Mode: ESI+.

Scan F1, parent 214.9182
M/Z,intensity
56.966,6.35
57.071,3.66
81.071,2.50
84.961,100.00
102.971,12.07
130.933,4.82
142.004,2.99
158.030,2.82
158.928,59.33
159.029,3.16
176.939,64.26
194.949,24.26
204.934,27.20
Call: Likely inorganic or metal-containing ion. Estimated probability 0.80. RT = 3.4 min

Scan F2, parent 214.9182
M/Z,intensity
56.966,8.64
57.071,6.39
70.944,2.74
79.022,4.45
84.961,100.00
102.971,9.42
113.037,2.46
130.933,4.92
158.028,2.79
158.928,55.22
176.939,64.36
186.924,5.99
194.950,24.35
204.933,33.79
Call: Likely inorganic or metal-containing ion. Estimated probability 0.80. RT = 3.3 min

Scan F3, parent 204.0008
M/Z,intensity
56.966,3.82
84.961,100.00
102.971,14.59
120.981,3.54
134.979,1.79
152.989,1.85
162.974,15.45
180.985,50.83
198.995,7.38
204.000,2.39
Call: Likely inorganic or metal-containing ion. Estimated probability 0.80. RT = 3.4 min

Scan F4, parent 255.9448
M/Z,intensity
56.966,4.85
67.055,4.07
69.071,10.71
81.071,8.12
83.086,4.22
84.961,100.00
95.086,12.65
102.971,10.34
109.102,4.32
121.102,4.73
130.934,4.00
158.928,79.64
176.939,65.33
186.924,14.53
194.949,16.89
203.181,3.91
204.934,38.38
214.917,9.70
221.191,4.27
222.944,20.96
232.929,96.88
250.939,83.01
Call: Likely inorganic or metal-containing ion. Estimated probability 0.80. RT = 3.3 min

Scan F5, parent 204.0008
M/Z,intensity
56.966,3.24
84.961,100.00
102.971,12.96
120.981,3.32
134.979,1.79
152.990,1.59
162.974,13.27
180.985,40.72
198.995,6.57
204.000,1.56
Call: Likely inorganic or metal-containing ion. Estimated probability 0.80. RT = 3.3 min

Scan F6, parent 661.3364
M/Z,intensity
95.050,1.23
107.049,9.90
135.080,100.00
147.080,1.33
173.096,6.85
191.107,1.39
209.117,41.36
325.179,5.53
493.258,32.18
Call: [M+H]+ of C39H48O9; best candidate, uncertain: CC(C)(c1ccc(OCC(O)CO)cc1)c1ccc(OCC(O)COc2ccc(C(C)(C)c3ccc(OCC(O)CO)cc3)cc2)cc1. Class: Benzene and substituted derivatives. Estimated probability 0.66. RT = 3.6 min.
Peak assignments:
107.049 C7H7O+
135.080 C9H11O+
173.096 C12H13O+
209.117 C12H17O3+
325.179 C21H25O3+
493.258 C30H37O6+ loss of C9H12O3
Possible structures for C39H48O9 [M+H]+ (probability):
CC(C)(c1ccc(OCC(O)CO)cc1)c1ccc(OCC(O)COc2ccc(C(C)(C)c3ccc(OCC(O)CO)cc3)cc2)cc1: 0.66
COC(O)COc1ccc(C(C)(C)c2ccc(OCC(O)COc3ccc(C(C)(C)c4ccc(OCC(O)OC)cc4)cc3)cc2)cc1: 0.11
not listed: 0.23

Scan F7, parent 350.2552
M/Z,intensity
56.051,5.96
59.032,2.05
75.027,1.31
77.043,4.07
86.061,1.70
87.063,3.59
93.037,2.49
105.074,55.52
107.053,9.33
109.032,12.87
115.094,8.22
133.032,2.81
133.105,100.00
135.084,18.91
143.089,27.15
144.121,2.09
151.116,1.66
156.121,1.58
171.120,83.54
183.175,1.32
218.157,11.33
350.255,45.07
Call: Ranked ion formulas (unconfirmed): C18H40NOS2+, score 0.33. By mass alone: 56.051 C3H6N+. RT = 3.4 min

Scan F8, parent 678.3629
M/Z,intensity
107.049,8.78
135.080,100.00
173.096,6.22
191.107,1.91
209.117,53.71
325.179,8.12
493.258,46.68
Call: [M+NH4]+ of C39H48O9; best candidate, uncertain: CC(C)(c1ccc(OCC(O)CO)cc1)c1ccc(OCC(O)COc2ccc(C(C)(C)c3ccc(OCC(O)CO)cc3)cc2)cc1. Class: Benzene and substituted derivatives. Estimated probability 0.56. RT = 3.6 min.
Peak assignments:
107.049 C7H7O+
135.080 C9H11O+
173.096 C12H13O+
209.117 C12H17O3+
325.179 C21H25O3+
493.258 C30H37O6+ loss of C9H15NO3
Possible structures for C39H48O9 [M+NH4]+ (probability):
CC(C)(c1ccc(OCC(O)CO)cc1)c1ccc(OCC(O)COc2ccc(C(C)(C)c3ccc(OCC(O)CO)cc3)cc2)cc1: 0.56
COC(O)COc1ccc(C(C)(C)c2ccc(OCC(O)COc3ccc(C(C)(C)c4ccc(OCC(O)OC)cc4)cc3)cc2)cc1: 0.09
not listed: 0.35

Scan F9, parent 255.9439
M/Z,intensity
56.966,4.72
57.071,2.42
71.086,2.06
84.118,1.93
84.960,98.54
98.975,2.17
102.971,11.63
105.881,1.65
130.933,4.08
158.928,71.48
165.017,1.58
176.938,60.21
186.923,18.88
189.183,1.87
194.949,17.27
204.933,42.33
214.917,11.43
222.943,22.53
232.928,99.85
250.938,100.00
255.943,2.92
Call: Likely inorganic or metal-containing ion. Estimated probability 0.80. RT = 3.7 min

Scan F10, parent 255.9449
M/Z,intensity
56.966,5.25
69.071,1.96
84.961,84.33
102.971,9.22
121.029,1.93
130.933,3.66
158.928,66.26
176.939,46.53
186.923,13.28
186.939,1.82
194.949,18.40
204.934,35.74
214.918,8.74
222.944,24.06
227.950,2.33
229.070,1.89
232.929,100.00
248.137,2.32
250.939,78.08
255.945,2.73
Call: Likely inorganic or metal-containing ion. Estimated probability 0.80. RT = 3.5 min

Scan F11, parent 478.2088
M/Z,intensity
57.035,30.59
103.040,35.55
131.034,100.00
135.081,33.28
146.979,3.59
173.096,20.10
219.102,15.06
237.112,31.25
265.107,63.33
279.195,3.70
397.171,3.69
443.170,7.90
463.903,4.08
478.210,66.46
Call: C24H32NO9+; most likely C24H28O9 as [M+NH4]+. No structure assigned. Class: Benzene and substituted derivatives. Estimated probability 0.89. RT = 3.4 min.
Peak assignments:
57.035 C3H5O+
103.040 C4H7O3+
131.034 C5H7O4+
135.081 C9H11O+
173.096 C12H13O+
219.102 C13H15O3+
237.112 C13H17O4+
265.107 C14H17O5+
443.170 C24H27O8+ loss of H2O + NH3
478.210 C24H32NO9+ precursor
Possible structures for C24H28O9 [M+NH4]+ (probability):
CC(C)(c1ccc(OCC(O)COC=O)cc1)c1ccc(OCC(COC=O)OC=O)cc1 (in silico): 0.22
not listed: 0.78

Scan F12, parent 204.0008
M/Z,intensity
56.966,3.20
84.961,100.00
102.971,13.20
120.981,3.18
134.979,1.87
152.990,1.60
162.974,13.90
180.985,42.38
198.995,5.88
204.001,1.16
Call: Likely inorganic or metal-containing ion. Estimated probability 0.80. RT = 3.5 min

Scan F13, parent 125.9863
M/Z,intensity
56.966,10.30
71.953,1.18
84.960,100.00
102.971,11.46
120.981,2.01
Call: Probably not a sample metabolite as such: calcium adduct ion, CaC3H4NO2+. Estimated probability 0.65. RT = 3.6 min

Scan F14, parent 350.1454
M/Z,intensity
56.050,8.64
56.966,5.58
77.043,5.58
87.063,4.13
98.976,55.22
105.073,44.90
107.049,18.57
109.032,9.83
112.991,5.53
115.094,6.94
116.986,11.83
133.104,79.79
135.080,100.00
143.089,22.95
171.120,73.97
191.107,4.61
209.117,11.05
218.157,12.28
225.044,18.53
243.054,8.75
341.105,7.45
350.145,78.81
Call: Ranked ion formulas (unconfirmed): C15H28NO4S2+, score 0.19; C18H24NO4S+, score 0.09. By mass alone: 56.050 C3H6N+. RT = 3.7 min

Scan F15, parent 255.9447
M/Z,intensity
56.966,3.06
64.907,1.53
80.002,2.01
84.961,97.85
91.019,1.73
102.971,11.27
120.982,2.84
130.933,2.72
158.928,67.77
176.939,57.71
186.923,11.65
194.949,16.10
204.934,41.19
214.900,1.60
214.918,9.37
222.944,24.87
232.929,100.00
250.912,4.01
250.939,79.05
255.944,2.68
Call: Likely inorganic or metal-containing ion. Estimated probability 0.80. RT = 3.5 min

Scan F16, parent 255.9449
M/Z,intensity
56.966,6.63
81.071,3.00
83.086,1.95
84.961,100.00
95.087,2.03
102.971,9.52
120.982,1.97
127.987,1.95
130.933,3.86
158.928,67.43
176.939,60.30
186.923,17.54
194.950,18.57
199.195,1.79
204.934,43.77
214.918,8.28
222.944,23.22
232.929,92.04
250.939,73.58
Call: Likely inorganic or metal-containing ion. Estimated probability 0.80. RT = 3.4 min

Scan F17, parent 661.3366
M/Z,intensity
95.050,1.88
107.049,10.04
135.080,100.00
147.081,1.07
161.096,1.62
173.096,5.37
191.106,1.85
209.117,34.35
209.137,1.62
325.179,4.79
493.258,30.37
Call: [M+H]+ of C39H48O9; best candidate, uncertain: CC(C)(c1ccc(OCC(O)CO)cc1)c1ccc(OCC(O)COc2ccc(C(C)(C)c3ccc(OCC(O)CO)cc3)cc2)cc1. Class: Benzene and substituted derivatives. Estimated probability 0.66. RT = 3.6 min.
Peak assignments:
107.049 C7H7O+
135.080 C9H11O+
173.096 C12H13O+
209.117 C12H17O3+
325.179 C21H25O3+
493.258 C30H37O6+ loss of C9H12O3
Possible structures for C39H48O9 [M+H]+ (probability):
CC(C)(c1ccc(OCC(O)CO)cc1)c1ccc(OCC(O)COc2ccc(C(C)(C)c3ccc(OCC(O)CO)cc3)cc2)cc1: 0.66
COC(O)COc1ccc(C(C)(C)c2ccc(OCC(O)COc3ccc(C(C)(C)c4ccc(OCC(O)OC)cc4)cc3)cc2)cc1: 0.11
not listed: 0.23

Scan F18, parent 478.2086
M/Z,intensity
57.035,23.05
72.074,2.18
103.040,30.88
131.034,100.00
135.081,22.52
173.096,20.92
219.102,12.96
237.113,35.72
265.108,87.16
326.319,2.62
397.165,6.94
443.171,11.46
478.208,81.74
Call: C24H32NO9+; most likely C24H28O9 as [M+NH4]+. No structure assigned. Class: Benzene and substituted derivatives. Estimated probability 0.88. RT = 3.4 min.
Peak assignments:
57.035 C3H5O+
103.040 C4H7O3+
131.034 C5H7O4+
135.081 C9H11O+
173.096 C12H13O+
219.102 C13H15O3+
237.113 C13H17O4+
265.108 C14H17O5+
397.165 C23H25O6+ loss of CH7NO3
443.171 C24H27O8+ loss of H2O + NH3
478.208 C24H32NO9+ precursor
Possible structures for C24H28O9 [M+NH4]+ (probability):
CC(C)(c1ccc(OCC(O)COC=O)cc1)c1ccc(OCC(COC=O)OC=O)cc1 (in silico): 0.22
not listed: 0.78

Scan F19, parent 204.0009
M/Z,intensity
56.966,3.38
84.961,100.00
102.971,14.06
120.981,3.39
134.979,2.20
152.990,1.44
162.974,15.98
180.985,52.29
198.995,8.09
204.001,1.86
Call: Likely inorganic or metal-containing ion. Estimated probability 0.80. RT = 3.4 min

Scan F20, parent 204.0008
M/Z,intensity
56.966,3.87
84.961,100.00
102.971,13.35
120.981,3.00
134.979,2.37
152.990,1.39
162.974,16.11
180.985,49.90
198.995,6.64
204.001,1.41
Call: Likely inorganic or metal-containing ion. Estimated probability 0.80. RT = 3.3 min

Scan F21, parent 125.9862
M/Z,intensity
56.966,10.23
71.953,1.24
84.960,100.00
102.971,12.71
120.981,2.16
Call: Probably not a sample metabolite as such: calcium adduct ion, CaC3H4NO2+. Estimated probability 0.65. RT = 3.6 min

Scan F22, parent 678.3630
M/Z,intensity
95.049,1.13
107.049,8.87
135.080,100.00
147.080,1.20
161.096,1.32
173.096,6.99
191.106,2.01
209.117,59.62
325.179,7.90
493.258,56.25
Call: [M+NH4]+ of C39H48O9; best candidate, uncertain: CC(C)(c1ccc(OCC(O)CO)cc1)c1ccc(OCC(O)COc2ccc(C(C)(C)c3ccc(OCC(O)CO)cc3)cc2)cc1. Class: Benzene and substituted derivatives. Estimated probability 0.56. RT = 3.6 min.
Peak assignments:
107.049 C7H7O+
135.080 C9H11O+
173.096 C12H13O+
209.117 C12H17O3+
325.179 C21H25O3+
493.258 C30H37O6+ loss of C9H15NO3
Possible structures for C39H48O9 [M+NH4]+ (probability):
CC(C)(c1ccc(OCC(O)CO)cc1)c1ccc(OCC(O)COc2ccc(C(C)(C)c3ccc(OCC(O)CO)cc3)cc2)cc1: 0.56
COC(O)COc1ccc(C(C)(C)c2ccc(OCC(O)COc3ccc(C(C)(C)c4ccc(OCC(O)OC)cc4)cc3)cc2)cc1: 0.09
not listed: 0.35

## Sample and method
Mass spectrometer: LTQ Orbitrap
Preparation in this study: Pure compounds in plates analysed by LC-MS/MS on an LTQ Orbitrap.
Study design: A library of pure natural compounds isolated from plants by a pharmaceutical company was analysed by LC-MS/MS to build reference spectra. Each run is a different standard; there is no experimental comparison.
Material: pure plant-derived natural compounds
Run type: standard
Method: LTQ Orbitrap, LC-MS/MS
Title: MSMS-Chooser-[PF076-STDS-01]
Repository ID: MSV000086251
